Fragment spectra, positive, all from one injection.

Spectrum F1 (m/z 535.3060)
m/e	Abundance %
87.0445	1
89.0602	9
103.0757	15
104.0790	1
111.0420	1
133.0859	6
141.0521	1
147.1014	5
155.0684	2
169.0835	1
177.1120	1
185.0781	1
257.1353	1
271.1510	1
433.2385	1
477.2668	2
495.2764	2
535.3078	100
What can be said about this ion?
Main product ions: 177.1120 C8H17O4+, 147.1014 C7H15O3+, 103.0757 C5H11O2+, 89.0602 C4H9O2+. Best ion formula, uncertain: C24H48NaO11+. Observed at 236 s.

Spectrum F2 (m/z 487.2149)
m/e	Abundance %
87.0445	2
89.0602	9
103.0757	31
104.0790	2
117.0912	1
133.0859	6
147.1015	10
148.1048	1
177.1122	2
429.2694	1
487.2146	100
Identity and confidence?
Ion C21H36NaO11+, likely [M+Na]+ of C21H36O11; structure open. This ion alone may not settle the call. Observed at 235 s.

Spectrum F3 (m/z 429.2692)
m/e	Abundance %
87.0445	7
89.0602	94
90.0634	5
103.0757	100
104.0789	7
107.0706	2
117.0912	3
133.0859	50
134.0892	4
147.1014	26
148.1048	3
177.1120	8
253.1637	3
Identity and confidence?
Assigned ions: 103.0757 C5H11O2+, 89.0602 C4H9O2+. [M+H]+ of C19H40O10, probably nonaethylene glycol monomethyl ether, COCCOCCOCCOCCOCCOCCOCCOCCOCCO. Class: Organooxygen compounds. Observed at 234 s.
Ranked candidates for C19H40O10 [M+H]+: nonaethylene glycol monomethyl ether, COCCOCCOCCOCCOCCOCCOCCOCCOCCO 76% | not listed 24%

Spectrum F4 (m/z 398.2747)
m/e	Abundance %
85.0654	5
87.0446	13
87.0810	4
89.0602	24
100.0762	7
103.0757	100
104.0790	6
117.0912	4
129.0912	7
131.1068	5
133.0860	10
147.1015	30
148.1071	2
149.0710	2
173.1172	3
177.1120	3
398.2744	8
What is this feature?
Fragments: 147.1015 C7H15O3+, 103.0757 C5H11O2+, 89.0602 C4H9O2+. [M+NH4]+ of C18H36O8; best candidate, uncertain: C=CCOCCOCCOCCOCCOCCOCCOCCOC. Class: Organooxygen compounds. Observed at 234 s.
Ranked candidates for C18H36O8 [M+NH4]+: C=CCOCCOCCOCCOCCOCCOCCOCCOC 67% | not listed 33%

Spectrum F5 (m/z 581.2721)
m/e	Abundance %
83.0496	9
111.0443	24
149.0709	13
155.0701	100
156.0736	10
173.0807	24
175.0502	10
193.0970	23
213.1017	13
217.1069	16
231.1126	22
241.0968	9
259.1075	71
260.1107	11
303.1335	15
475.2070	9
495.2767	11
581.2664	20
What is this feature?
Mass differences fit C3H2O3 to 495.2767. Tentative formulas, best first: C28H41N2O11+, score 0.22. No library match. Observed at 234 s.

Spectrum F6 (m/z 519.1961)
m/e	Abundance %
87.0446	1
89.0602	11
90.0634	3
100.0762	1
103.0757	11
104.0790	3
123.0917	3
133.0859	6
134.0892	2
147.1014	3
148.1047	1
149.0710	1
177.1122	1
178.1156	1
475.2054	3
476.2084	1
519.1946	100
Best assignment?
Mass differences fit CO2 to 475.2054. Low-mass fragments fit 89.0602 C4H9O2+, 87.0446 C4H7O2+. Formula: undetermined. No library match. Observed at 235 s.

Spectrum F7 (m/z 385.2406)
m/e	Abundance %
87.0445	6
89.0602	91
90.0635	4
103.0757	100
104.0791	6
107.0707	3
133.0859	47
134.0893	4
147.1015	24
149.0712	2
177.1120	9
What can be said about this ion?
Main product ions: 177.1120 C8H17O4+, 147.1015 C7H15O3+, 103.0757 C5H11O2+, 89.0602 C4H9O2+. [M+H]+ of C17H36O9; best candidate, uncertain: COCCOCCOCCOCCOCCOCCOCCOCCO. Class: Organooxygen compounds. Observed at 235 s.
Ranked candidates for C17H36O9 [M+H]+: COCCOCCOCCOCCOCCOCCOCCOCCO 53% | not listed 47%

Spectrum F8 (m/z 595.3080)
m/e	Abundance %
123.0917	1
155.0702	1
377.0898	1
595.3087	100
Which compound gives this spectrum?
Ion formula C26H52KO12+; adduct and structure open. This ion alone may not settle the call. Observed at 234 s.

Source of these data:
Source: Homo sapiens
Acquired on: Q Exactive
Study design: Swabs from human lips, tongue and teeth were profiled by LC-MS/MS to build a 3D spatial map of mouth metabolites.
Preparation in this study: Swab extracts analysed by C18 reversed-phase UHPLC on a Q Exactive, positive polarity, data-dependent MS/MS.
Method: C18 RP-UHPLC, Q Exactive, positive mode
Material: mouth swab
Study: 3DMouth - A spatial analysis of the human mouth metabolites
